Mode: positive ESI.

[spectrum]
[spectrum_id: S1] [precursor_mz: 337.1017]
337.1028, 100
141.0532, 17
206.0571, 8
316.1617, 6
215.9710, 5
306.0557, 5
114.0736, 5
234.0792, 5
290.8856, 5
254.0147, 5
Tentative composition C18H18NaO5+. Another ion of the same compound would help confirm this. RT = 2.0 min

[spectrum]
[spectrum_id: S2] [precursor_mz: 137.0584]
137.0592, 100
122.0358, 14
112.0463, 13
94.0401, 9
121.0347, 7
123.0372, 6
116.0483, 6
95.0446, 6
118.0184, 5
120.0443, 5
Tentative composition C8H9O2+. A better scan would help confirm this. RT = 2.1 min

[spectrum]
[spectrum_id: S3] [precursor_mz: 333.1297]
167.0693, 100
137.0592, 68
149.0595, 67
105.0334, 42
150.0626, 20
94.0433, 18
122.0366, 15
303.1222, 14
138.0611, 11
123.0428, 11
Tentative composition C18H21O6+. A better scan would help confirm this. RT = 2.1 min.
Peak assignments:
  303.1222 = C17H19O5+ (CH2O lost)
  167.0693 = C9H11O3+
  149.0595 = C9H9O2+
  137.0592 = C8H9O2+
  123.0428 = C7H7O2+
  105.0334 = C7H5O+

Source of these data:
Source: Homo sapiens
Mass spectrometer: maXis
Study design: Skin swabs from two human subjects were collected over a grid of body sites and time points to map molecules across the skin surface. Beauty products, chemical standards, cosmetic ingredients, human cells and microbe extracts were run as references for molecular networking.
Material: skin swab
Data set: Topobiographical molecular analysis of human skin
